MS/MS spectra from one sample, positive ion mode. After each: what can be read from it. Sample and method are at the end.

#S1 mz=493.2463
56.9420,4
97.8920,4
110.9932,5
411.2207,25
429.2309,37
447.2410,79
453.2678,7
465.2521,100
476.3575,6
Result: Mass differences fit CO to 465.2521, CH2O2 to 447.2410, CH2O2 + H2O to 429.2309. Ranked ion formulas (unconfirmed): C32H33N2O3+, score 0.19. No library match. Elutes at 271 s.

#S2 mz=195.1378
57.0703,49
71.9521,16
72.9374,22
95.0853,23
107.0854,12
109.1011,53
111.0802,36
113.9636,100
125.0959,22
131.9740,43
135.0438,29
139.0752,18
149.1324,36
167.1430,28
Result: Likely formula C12H18O2 ([M+H]+, ion C12H19O2+). Estimated probability 0.73. Elutes at 287 s.
Annotated peaks: m/z 167.1430 C11H19O+ (CO lost); m/z 149.1324 C11H17+ (CH2O2 lost); m/z 139.0752 C8H11O2+ (C4H8 lost); m/z 125.0959 C8H13O+ (C4H6O lost); m/z 111.0802 C7H11O+ (C5H8O lost); m/z 109.1011 C8H13+ (C4H6O2 lost); m/z 107.0854 C8H11+ (C4H8O2 lost); m/z 95.0853 C7H11+; m/z 57.0703 C4H9+

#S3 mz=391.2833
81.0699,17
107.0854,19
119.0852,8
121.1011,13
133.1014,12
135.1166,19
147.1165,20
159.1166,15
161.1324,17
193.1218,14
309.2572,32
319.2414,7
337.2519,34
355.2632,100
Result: Likely formula C24H38O4 ([M+H]+, ion C24H39O4+). Likely class: Steroids and steroid derivatives. Estimated probability 0.89. Elutes at 257 s.
Structure candidates for C24H38O4 [M+H]+, most likely first: Apocholic acid, CC(CCC(=O)O)C1CCC2=C3CCC4CC(O)CCC4(C)C3CC(O)C21C (30%); CC(CCC(=O)O)C1CCC2C3CCC4CCCCC4(C)C3C(=O)C(O)C12C (8%); 3beta-Hydroxy-11-oxo-5beta-cholan-24-oic Acid, CC(CCC(=O)O)C1CCC2C3CCC4CC(O)CCC4(C)C3C(=O)CC12C (6%); 3a,7k-chenodeoxy-cholic-acid, CC(CCC(=O)O)C1CCC2C3C(=O)CC4CC(O)CCC4(C)C3CCC12C (4%); something else (52%)
Annotated peaks: m/z 355.2632 C24H35O2+ (2 H2O lost); m/z 337.2519 C24H33O+ (3 H2O lost); m/z 319.2414 C24H31+ (H8O4 lost); m/z 309.2572 C23H33+ (CH6O4 lost); m/z 193.1218 C12H17O2+; m/z 161.1324 C12H17+; m/z 159.1166 C12H15+; m/z 147.1165 C11H15+; m/z 135.1166 C10H15+; m/z 133.1014 C10H13+; m/z 121.1011 C9H13+; m/z 119.0852 C9H11+; m/z 107.0854 C8H11+; m/z 81.0699 C6H9+

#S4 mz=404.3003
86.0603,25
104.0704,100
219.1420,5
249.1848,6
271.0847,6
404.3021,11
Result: Ion formula probably C21H42NO6+. Another ion of the same compound would help confirm this. Estimated probability 0.53. Elutes at 264 s.

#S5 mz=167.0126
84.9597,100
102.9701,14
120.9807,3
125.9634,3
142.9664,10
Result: Likely inorganic or metal-containing ion. Estimated probability 0.80. Elutes at 275 s.

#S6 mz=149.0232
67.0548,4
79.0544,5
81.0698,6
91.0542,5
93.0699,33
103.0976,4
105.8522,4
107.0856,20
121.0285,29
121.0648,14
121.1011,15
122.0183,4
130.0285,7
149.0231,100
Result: Ion formula C8H5O3+; adduct and structure open. Elutes at 270 s.

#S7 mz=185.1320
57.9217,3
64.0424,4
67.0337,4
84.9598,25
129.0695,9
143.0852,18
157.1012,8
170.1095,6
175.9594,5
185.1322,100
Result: Ion formula C14H17+; adduct and structure open. This scan alone may not settle the call. Elutes at 272 s.

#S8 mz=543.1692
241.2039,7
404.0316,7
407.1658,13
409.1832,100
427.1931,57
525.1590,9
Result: Ranked ion formulas (unconfirmed): C29H27N4O5S+, score 0.19. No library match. Elutes at 258 s.

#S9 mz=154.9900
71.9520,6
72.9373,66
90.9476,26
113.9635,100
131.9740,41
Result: Likely inorganic or metal-containing ion. Estimated probability 0.80. Elutes at 262 s.

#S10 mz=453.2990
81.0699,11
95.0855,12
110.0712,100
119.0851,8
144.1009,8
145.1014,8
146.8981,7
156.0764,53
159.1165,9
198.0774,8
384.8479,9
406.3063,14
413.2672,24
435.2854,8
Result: Ion formula probably C29H41O4+. Another ion of the same compound would help confirm this. Elutes at 260 s.

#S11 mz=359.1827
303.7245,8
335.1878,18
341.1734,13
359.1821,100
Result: Ion formula probably C19H28NaO5+. This scan alone may not settle the call. Elutes at 297 s.

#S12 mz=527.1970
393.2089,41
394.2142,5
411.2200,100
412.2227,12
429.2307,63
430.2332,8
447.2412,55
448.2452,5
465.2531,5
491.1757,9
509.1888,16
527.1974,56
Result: Mass differences fit SO3 to 447.2412. Ranked ion formulas (unconfirmed): C25H36ClN2O6S+, score 0.10. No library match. Elutes at 258 s.

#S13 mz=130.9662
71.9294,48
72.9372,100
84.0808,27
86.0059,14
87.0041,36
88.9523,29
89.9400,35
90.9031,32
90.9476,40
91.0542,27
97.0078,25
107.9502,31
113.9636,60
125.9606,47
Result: Likely inorganic or metal-containing ion. Estimated probability 0.80. Elutes at 254 s.

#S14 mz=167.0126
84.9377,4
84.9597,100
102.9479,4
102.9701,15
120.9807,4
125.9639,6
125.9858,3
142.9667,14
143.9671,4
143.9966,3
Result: Likely inorganic or metal-containing ion. Estimated probability 0.80. Elutes at 307 s.

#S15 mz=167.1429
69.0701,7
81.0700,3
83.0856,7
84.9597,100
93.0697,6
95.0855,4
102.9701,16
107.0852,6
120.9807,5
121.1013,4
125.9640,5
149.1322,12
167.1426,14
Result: Ion formula C11H19O+; adduct and structure open. Much of the strong signal is not assigned to this ion. Elutes at 265 s.

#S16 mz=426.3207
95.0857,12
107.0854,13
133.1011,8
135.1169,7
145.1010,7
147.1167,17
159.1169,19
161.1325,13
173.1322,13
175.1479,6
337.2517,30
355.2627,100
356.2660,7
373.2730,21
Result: Likely Muricholic acid, CC(CCC(=O)O)C1CCC2C3C(O)C(O)C4CC(O)CCC4(C)C3CCC12C (C24H40O5, [M+NH4]+). Likely class: Steroids and steroid derivatives. Estimated probability 0.72. Elutes at 273 s.
Structure candidates for C24H40O5 [M+NH4]+, most likely first: Muricholic acid, CC(CCC(=O)O)C1CCC2C3C(O)C(O)C4CC(O)CCC4(C)C3CCC12C (72%); CC(CCC(=O)O)C1CCC2C3C(O)CC4CC(O)CCC4(C)C3C(O)CC12C (5%); something else (23%)
Annotated peaks: m/z 373.2730 C24H37O3+ (2 H2O + NH3 lost); m/z 355.2627 C24H35O2+ (H9NO3 lost); m/z 337.2517 C24H33O+ (H11NO4 lost); m/z 175.1479 C13H19+; m/z 173.1322 C13H17+; m/z 161.1325 C12H17+; m/z 159.1169 C12H15+; m/z 147.1167 C11H15+; m/z 145.1010 C11H13+; m/z 135.1169 C10H15+; m/z 133.1011 C10H13+; m/z 107.0854 C8H11+; m/z 95.0857 C7H11+

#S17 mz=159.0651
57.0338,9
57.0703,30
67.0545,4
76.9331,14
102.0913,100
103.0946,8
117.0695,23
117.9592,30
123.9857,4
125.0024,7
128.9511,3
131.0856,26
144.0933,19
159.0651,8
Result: Ion formula probably C7H11O4+. This scan alone may not settle the call. Elutes at 280 s.

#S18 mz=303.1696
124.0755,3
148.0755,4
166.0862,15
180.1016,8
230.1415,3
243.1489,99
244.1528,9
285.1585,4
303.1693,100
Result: [M+H]+ of C17H22N2O3; a weak lead is CCC1=C(C)C(=O)NC1=Cc1[nH]c(C)c(CCC(=O)O)c1C or something close to it. Likely class: Tetrapyrroles and derivatives. Estimated probability 0.52. Elutes at 274 s.
Structure candidates for C17H22N2O3 [M+H]+, most likely first: CCC1=C(C)C(=O)NC1=Cc1[nH]c(C)c(CCC(=O)O)c1C (29%); CCC1=C(CC)C(=Cc2[nH]cc(CCC(=O)O)c2C)NC1=O (5%); CCC1=C(C)C(=O)NC1=Cc1cc(C)c(CCCC(=O)O)[nH]1 (4%); something else (62%)
Annotated peaks: m/z 303.1693 precursor; m/z 243.1489 C15H19N2O+ (C2H4O2 lost); m/z 180.1016 C10H14NO2+; m/z 166.0862 C9H12NO2+; m/z 148.0755 C9H10NO+

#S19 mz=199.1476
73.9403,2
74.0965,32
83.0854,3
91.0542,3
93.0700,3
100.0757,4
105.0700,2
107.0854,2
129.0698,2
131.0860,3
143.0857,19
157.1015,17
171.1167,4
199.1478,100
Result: Ion formula C15H19+; adduct and structure open. Estimated probability 1.00. Elutes at 272 s.
Annotated peaks: m/z 199.1478 precursor; m/z 171.1167 C13H15+ (C2H4 lost); m/z 157.1015 C12H13+ (C3H6 lost); m/z 143.0857 C11H11+ (C4H8 lost); m/z 131.0860 C10H11+ (C5H8 lost); m/z 129.0698 C10H9+ (C5H10 lost); m/z 107.0854 C8H11+ (C7H8 lost); m/z 105.0700 C8H9+ (C7H10 lost); m/z 93.0700 C7H9+; m/z 91.0542 C7H7+; m/z 83.0854 C6H11+

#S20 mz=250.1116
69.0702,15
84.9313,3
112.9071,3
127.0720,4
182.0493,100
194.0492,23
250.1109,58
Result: Tentatively N-(3-methylbut-2-enyl)-2-methylsulfanyl-7H-purin-6-amine, CSc1nc(NCC=C(C)C)c2[nH]cnc2n1 (C11H15N5S, [M+H]+). Estimated probability 0.61. Elutes at 253 s.
Structure candidates for C11H15N5S [M+H]+, most likely first: N-(3-methylbut-2-enyl)-2-methylsulfanyl-7H-purin-6-amine, CSc1nc(NCC=C(C)C)c2[nH]cnc2n1 (61%); something else (39%)
Annotated peaks: m/z 250.1109 precursor; m/z 194.0492 C7H8N5S+ (C4H8 lost); m/z 182.0493 C6H8N5S+ (C5H8 lost); m/z 69.0702 C5H9+

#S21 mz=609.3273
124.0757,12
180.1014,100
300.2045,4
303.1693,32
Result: Ion formula probably C33H45N4O7+. Likely class: Tetrapyrroles and derivatives. Estimated probability 0.68. Elutes at 255 s.
Structure candidates for C33H44N4O7 [M+H]+, most likely first: CCC1=C(C)C(Cc2[nH]c(Cc3[nH]c(CC4NC(=O)C(C)=C4CCO)c(C)c3CCC(=O)O)c(CCC(=O)O)c2C)NC1=O (12%); something else (88%)
Annotated peaks: m/z 303.1693 C17H23N2O3+; m/z 180.1014 C10H14NO2+; m/z 124.0757 C7H10NO+

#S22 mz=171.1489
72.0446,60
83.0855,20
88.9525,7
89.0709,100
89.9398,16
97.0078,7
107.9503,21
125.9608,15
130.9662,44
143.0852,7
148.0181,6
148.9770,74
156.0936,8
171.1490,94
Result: Tentatively 3-Cyclohexyl-1,1-dimethylurea, CN(C)C(=O)NC1CCCCC1 (C9H18N2O, [M+H]+). Estimated probability 0.60. Elutes at 276 s.
Structure candidates for C9H18N2O [M+H]+, most likely first: 3-Cyclohexyl-1,1-dimethylurea, CN(C)C(=O)NC1CCCCC1 (60%); something else (40%)
Annotated peaks: m/z 171.1490 precursor; m/z 89.0709 C3H9N2O+ (C6H10 lost); m/z 83.0855 C6H11+ (C3H8N2O lost); m/z 72.0446 C3H6NO+ (C6H13N lost)

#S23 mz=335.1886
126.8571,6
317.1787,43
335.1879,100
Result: Ion formula probably C19H28ClN2O+. This scan alone may not settle the call. Estimated probability 0.82. Elutes at 285 s.
Annotated peaks: m/z 335.1879 precursor; m/z 317.1787 C19H26ClN2+ (H2O lost)

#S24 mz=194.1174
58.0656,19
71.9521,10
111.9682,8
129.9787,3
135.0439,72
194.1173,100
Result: [M]+ of C11H16NO2; a weak lead is (4-carboxyphenyl)methyl-trimethylazanium, C[N+](C)(C)Cc1ccc(C(=O)O)cc1 or something close to it. Estimated probability 0.52. Elutes at 293 s.
Structure candidates for C11H16NO2 [M]+, most likely first: (4-carboxyphenyl)methyl-trimethylazanium, C[N+](C)(C)Cc1ccc(C(=O)O)cc1 (49%); (3-carboxyphenyl)methyl-trimethylazanium, C[N+](C)(C)Cc1cccc(C(=O)O)c1 (6%); something else (45%)
Annotated peaks: m/z 194.1173 precursor; m/z 135.0439 C8H7O2+ (C3H9N lost); m/z 58.0656 C3H8N+

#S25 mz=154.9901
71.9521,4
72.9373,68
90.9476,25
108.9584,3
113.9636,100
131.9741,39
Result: Likely inorganic or metal-containing ion. Estimated probability 0.80. Elutes at 292 s.

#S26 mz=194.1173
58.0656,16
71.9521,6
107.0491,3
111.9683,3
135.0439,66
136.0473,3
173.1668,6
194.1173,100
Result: [M]+ of C11H16NO2; a weak lead is (4-carboxyphenyl)methyl-trimethylazanium, C[N+](C)(C)Cc1ccc(C(=O)O)cc1 or something close to it. Estimated probability 0.52. Elutes at 263 s.
Structure candidates for C11H16NO2 [M]+, most likely first: (4-carboxyphenyl)methyl-trimethylazanium, C[N+](C)(C)Cc1ccc(C(=O)O)cc1 (49%); (3-carboxyphenyl)methyl-trimethylazanium, C[N+](C)(C)Cc1cccc(C(=O)O)c1 (6%); something else (45%)
Annotated peaks: m/z 194.1173 precursor; m/z 135.0439 C8H7O2+ (C3H9N lost); m/z 107.0491 C7H7O+ (C4H9NO lost); m/z 58.0656 C3H8N+

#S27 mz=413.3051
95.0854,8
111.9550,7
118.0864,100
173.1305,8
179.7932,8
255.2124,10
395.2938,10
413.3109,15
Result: Ion formula probably C27H41O3+. Another ion of the same compound would help confirm this. Much of the strong signal is not assigned to this ion. Elutes at 279 s.

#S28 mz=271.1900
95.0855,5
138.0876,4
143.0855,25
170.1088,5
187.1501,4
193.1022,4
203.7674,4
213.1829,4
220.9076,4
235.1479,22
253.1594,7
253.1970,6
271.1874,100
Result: By mass alone: 95.0855 C7H11+. Formula: undetermined. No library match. Elutes at 277 s.

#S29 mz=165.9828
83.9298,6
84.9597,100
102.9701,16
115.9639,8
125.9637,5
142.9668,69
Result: Likely inorganic or metal-containing ion. Estimated probability 0.80. Elutes at 294 s.

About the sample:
Organism: Mus musculus
Acquired on: Q Exactive
Strain: C57BL/6N
Time: post stress
Treatment: BBS (control)
Extract: methanol-water (1:1)
Material: stool
Latitude and longitude as deposited: 42.06 N, 87.67 W
Sleep: ad libitum
Method: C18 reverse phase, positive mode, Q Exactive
Project: ONR Primary - Stool
MassIVE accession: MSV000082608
